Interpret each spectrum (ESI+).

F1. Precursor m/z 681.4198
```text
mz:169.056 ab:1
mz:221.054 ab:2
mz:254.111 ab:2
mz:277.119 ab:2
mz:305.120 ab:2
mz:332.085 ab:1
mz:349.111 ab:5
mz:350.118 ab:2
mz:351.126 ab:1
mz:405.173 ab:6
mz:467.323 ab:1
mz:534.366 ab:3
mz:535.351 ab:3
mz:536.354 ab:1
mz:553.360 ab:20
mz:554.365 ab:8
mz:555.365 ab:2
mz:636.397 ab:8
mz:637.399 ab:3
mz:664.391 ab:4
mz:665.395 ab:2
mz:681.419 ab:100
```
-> C36H58N4NaO7+; most likely C36H58N4O7 as [M+Na]+. No structure assigned. It comes off at 10.4 min.
Possible structures for C36H58N4O7 [M+Na]+ (probability): 50% Fusaristatin A, C=C1NC(=O)C(C)C(CCC(C)C(=O)C=CC(C)=CCCC(C)CCCCCC)OC(=O)C(CCC(N)=O)NC(=O)C(C)CNC1=O; 50% not listed

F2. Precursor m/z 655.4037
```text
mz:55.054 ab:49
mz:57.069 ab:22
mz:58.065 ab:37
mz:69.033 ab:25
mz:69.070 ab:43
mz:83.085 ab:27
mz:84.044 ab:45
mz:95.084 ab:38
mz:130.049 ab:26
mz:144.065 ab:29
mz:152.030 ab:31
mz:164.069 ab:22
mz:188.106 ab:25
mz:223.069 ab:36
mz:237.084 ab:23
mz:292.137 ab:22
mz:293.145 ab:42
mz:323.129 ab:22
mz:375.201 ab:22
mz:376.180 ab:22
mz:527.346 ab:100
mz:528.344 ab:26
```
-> Small ions: 84.044 C4H6NO+, 69.070 C5H9+, 55.054 C4H7+. It comes off at 10.4 min.

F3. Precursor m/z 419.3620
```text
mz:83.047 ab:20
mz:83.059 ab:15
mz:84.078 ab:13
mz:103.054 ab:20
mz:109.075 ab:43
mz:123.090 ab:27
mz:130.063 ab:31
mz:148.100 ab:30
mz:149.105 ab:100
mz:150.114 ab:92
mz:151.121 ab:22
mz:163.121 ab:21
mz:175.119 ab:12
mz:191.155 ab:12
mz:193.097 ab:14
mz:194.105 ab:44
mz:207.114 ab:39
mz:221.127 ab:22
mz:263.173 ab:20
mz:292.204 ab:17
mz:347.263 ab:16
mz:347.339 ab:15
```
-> Small ions: 109.075 C6H9N2+, 103.054 C8H7+. It comes off at 10.4 min.

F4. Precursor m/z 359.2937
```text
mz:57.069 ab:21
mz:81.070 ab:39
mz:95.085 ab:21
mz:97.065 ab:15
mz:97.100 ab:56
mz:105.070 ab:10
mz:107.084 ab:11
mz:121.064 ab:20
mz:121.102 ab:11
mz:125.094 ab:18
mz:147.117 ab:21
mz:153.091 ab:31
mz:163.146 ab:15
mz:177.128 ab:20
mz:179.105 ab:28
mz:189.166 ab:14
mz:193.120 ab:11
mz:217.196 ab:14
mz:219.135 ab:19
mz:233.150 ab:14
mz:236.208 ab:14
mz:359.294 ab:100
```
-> Ion formula probably C24H39O2+. It comes off at 10.5 min.
Possible structures for C24H38O2 [M+H]+ (probability): 10% Bufanolide, CC12CCCCC1CCC1C2CCC2(C)C(C3CCC(=O)OC3)CCC12; 5% CC(C=CC(=O)O)C1CCC2C3CCC4CCCCC4(C)C3CCC12C; 5% 10,17-dimethyldocosa-4,7,11,13,15-pentaenoic acid, CCCCCC(C)C=CC=CC=CC(C)CC=CCC=CCCC(=O)O; 80% not listed

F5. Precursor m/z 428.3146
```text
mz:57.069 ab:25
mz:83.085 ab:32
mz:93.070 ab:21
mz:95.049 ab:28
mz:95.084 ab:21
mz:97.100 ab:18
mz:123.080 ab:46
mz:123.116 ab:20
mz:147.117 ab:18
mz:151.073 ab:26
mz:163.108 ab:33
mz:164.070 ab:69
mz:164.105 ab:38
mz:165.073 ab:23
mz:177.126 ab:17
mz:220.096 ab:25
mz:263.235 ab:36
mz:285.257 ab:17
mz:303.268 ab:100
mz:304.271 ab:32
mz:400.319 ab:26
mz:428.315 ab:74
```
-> Ion formula probably C27H42NO3+. It comes off at 10.5 min.

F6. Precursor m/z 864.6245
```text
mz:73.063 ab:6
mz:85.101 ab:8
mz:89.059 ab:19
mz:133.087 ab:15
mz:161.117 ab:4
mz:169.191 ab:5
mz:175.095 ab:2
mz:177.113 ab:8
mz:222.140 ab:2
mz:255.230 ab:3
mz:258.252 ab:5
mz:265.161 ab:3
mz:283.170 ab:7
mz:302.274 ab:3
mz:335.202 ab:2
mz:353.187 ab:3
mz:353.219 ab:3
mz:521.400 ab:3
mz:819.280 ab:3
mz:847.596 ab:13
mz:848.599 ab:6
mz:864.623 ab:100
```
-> Likely CCCCCCCCCCCCOCCOCCOCCOCCOCCOCCOCCOCCOCCOCCOCCOCCOCCOCCOCCO or a close isomer (C42H86O16, [M+NH4]+). It comes off at 10.5 min.
Possible structures for C42H86O16 [M+NH4]+ (probability): 73% CCCCCCCCCCCCOCCOCCOCCOCCOCCOCCOCCOCCOCCOCCOCCOCCOCCOCCOCCO; 27% not listed

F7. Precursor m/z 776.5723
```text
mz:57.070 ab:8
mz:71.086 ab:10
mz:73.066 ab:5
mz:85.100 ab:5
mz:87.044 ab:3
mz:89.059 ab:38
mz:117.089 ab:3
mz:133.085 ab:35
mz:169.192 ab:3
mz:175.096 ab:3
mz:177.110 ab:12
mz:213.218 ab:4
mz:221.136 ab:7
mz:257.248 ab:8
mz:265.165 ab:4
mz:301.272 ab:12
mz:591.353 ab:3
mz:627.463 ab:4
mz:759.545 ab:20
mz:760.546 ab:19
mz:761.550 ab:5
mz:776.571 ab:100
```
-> [M+NH4]+ of C38H78O14; a weak lead is CCCCCCCCCCCCOCCOCCOCCOCCOCCOCCOCCOCCOCCOCCOCCOCCOCCO or something close to it. A better scan would help confirm this. It comes off at 10.6 min.
Possible structures for C38H78O14 [M+NH4]+ (probability): 64% CCCCCCCCCCCCOCCOCCOCCOCCOCCOCCOCCOCCOCCOCCOCCOCCOCCO; 36% not listed

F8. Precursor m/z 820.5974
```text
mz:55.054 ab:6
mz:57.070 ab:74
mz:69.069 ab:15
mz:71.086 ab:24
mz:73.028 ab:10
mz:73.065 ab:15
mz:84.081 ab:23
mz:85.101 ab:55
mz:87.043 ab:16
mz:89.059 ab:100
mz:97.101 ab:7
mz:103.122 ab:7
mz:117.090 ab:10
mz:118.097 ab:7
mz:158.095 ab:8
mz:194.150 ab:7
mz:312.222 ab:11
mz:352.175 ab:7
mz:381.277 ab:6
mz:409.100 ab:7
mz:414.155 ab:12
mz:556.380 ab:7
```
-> Ion formula probably C40H86NO15+. It comes off at 10.6 min.

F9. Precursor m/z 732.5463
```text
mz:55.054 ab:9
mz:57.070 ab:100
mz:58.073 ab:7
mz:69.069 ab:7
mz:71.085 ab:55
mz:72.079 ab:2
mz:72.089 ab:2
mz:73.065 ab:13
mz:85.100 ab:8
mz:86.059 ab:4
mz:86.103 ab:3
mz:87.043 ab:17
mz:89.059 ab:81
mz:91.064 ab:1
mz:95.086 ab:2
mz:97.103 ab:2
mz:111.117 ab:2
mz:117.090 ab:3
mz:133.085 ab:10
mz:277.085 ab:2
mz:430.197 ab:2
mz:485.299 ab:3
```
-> [M+NH4]+ of C36H74O13; a weak lead is CCCCCCCCCCCCOCCOCCOCCOCCOCCOCCOCCOCCOCCOCCOCCOCCO or something close to it. It comes off at 10.7 min.
Possible structures for C36H74O13 [M+NH4]+ (probability): 53% CCCCCCCCCCCCOCCOCCOCCOCCOCCOCCOCCOCCOCCOCCOCCOCCO; 47% not listed

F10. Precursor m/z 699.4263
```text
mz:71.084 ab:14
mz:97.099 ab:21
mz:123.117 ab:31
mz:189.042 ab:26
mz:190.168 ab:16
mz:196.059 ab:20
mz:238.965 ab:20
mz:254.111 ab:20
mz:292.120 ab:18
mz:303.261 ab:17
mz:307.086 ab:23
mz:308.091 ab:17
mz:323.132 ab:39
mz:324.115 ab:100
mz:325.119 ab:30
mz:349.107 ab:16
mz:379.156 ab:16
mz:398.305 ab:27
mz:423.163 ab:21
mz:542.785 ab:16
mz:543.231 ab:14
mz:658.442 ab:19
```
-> Small ions: 123.117 C9H15+. It comes off at 10.7 min.

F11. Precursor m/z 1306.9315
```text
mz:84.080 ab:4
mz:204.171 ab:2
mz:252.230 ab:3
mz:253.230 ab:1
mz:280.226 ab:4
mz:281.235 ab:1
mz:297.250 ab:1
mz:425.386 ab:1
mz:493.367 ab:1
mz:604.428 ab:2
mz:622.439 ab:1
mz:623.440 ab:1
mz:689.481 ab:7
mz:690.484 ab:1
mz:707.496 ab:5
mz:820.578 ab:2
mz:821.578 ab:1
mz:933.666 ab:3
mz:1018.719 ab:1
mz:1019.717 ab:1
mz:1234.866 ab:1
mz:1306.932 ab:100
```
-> Small ions: 84.080 C5H10N+. It comes off at 10.7 min.

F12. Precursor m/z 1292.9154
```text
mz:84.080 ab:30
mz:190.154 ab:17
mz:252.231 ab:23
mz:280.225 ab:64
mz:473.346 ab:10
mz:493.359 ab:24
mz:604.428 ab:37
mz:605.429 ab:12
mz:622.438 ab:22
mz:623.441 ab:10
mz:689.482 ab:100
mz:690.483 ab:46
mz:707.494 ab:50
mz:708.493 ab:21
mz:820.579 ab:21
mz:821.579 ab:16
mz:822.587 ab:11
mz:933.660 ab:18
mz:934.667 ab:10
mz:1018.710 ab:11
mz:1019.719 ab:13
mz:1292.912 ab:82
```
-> The ion is C66H122N11O14+. It comes off at 10.8 min.

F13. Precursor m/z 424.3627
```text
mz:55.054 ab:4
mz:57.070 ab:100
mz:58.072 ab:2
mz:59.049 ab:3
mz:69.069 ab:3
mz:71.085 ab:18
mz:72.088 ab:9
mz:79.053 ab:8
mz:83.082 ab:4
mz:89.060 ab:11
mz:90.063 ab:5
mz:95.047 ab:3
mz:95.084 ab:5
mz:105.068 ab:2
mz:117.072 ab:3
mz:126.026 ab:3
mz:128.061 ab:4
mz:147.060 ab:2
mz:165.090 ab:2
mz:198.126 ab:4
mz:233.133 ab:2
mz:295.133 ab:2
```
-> Likely Laureth-5, CCCCCCCCCCCCOCCOCCOCCOCCOCCO or a close isomer (C22H46O6, [M+NH4]+). Class: Organooxygen compounds. It comes off at 11.0 min.
Possible structures for C22H46O6 [M+NH4]+ (probability): 33% Laureth-5, CCCCCCCCCCCCOCCOCCOCCOCCOCCO; 5% CCCCCCCCC(C)CCOCCOCCOCCOCCOCCO; 4% CCCCCCC(C)CCCCOCCOCCOCCOCCOCCO; 4% CCCCCC(C)CCCCCOCCOCCOCCOCCOCCO; 54% not listed

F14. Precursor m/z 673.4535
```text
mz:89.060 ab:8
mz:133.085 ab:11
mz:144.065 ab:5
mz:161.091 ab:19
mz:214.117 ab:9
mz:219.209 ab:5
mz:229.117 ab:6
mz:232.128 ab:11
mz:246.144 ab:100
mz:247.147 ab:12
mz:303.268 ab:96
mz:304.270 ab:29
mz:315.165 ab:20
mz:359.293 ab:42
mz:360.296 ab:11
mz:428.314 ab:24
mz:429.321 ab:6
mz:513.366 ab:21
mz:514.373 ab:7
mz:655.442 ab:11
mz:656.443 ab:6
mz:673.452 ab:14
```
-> Ion formula probably C37H61N4O7+. It comes off at 11.0 min.

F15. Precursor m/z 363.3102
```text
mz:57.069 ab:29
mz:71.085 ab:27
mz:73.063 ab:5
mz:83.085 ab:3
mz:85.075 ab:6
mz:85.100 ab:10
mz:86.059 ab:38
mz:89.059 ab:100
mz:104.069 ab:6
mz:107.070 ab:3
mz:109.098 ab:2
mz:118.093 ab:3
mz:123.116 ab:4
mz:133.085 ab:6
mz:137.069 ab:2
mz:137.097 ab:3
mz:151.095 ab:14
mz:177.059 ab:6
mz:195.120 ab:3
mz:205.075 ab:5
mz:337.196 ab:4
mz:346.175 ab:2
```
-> [M+H]+ of C20H42O5; a weak lead is 3,6,9,12-Tetraoxatetracosan-1-ol, CCCCCCCCCCCCOCCOCCOCCOCCO or something close to it. A better scan would help confirm this. It comes off at 11.1 min.
Possible structures for C20H42O5 [M+H]+ (probability): 19% 3,6,9,12-Tetraoxatetracosan-1-ol, CCCCCCCCCCCCOCCOCCOCCOCCO; 81% not listed

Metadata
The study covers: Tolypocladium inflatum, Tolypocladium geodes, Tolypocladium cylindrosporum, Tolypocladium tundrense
Instrument: 6545 Q-TOF LC/MS
Study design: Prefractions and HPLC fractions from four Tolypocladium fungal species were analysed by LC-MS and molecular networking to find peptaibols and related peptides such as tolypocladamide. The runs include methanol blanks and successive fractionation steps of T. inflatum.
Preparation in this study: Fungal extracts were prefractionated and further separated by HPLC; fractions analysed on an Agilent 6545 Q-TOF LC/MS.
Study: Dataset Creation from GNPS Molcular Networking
Tags: fungi, peptaibols, peptaibiotics, tolypocladamide
MassIVE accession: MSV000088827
